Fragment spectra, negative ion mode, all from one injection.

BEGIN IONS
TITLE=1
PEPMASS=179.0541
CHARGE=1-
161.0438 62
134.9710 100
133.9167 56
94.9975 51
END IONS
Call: Mass differences fit H2O to 161.0438. Best ion formula, uncertain: C6H11O6-. This ion alone may not settle the call. Much of the strong signal is not assigned to this ion. RT 1.0 min. Collision energy 35.

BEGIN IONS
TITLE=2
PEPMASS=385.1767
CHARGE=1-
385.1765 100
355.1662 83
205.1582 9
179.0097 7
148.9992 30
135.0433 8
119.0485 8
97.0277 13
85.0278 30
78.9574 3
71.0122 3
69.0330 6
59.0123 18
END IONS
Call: Likely metal adduct ion. (p = 0.50). RT 1.6 min. Collision energy 35.

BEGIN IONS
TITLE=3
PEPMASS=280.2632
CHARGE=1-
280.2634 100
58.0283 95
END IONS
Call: Ion formula C18H34NO-; adduct and structure open. RT 1.5 min. Collision energy 35.

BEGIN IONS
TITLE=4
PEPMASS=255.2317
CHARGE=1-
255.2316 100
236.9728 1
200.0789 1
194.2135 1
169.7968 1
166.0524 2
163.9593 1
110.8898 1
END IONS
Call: Best ion formula, uncertain: C16H31O2-. RT 1.3 min. Collision energy 35.

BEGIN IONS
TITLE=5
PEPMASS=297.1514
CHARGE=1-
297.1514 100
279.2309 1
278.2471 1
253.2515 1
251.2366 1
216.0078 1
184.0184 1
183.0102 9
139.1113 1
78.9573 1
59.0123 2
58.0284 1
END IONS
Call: Ion C16H25O3S-, likely [M-H]- of C16H26O3S; structure open. RT 1.6 min. Collision energy 35.

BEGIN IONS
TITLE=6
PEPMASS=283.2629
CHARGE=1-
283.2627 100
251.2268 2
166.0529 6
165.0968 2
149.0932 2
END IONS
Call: Ion formula C18H35O2-; adduct and structure open. RT 1.1 min. Collision energy 35.

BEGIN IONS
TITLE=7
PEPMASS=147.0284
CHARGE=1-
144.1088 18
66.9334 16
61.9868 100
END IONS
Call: Best ion formula, uncertain: C5H7O5-. This scan alone may not settle the call. Much of the strong signal is not assigned to this ion. The spectrum may be mixed. RT 1.1 min. Collision energy 35.

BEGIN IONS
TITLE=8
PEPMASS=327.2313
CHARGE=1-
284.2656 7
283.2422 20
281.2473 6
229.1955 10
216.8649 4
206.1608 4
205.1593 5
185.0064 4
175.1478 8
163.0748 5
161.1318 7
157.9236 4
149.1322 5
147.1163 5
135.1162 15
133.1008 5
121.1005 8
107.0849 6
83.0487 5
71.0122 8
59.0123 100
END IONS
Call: Mass differences fit CO2 to 283.2422. Best ion formula, uncertain: C22H31O2-. The call may need more than this one scan. RT 1.5 min. Collision energy 35.

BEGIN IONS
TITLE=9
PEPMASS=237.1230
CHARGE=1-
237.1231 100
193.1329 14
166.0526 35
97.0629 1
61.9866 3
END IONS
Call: Mass differences fit CO2 to 193.1329. Best ion formula, uncertain: C12H17N2O3-. This scan alone may not settle the call. RT 1.0 min. Collision energy 35.

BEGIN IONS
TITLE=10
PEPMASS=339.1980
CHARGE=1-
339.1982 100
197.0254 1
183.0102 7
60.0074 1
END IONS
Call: Best ion formula, uncertain: C19H31O3S-. RT 1.5 min. Collision energy 35.

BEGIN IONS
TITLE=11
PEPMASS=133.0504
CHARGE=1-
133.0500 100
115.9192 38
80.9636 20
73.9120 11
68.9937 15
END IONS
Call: Best ion formula, uncertain: C5H9O4-. RT 1.3 min. Collision energy 35.

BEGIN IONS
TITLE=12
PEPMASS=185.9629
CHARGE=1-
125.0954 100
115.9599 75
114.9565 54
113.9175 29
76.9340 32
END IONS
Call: Likely inorganic or metal-containing ion. (p = 0.65). RT 1.2 min. Collision energy 35.

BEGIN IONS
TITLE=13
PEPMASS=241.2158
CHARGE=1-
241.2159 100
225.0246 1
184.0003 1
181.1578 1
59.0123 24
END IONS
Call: Best ion formula, uncertain: C15H29O2-. This scan alone may not settle the call. RT 1.6 min. Collision energy 35.

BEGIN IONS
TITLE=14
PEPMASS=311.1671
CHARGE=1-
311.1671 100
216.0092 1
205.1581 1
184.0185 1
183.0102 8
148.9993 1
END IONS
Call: Ion C17H27O3S-, likely [M-H]- of C17H28O3S; structure open. RT 1.5 min. Collision energy 35.

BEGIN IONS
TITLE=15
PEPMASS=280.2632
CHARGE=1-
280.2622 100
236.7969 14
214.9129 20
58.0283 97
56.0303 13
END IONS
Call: Ion formula C18H34NO-; adduct and structure open. Much of the strong signal is not assigned to this ion. RT 1.1 min. Collision energy 35.

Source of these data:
Organism: Mus musculus
Mass spectrometer: Thermo Q Exactive Orbitrap
Treatment: 13C-glucose infusion of dam for 3 hours
Time: embryonic day 15
Health: normal pregnancy (euglycemic)
Material: maternal serum
Genotype: wild type dam
Data set: Atlas of fetal metabolism during mid-to-late gestation and diabetic pregnancy!
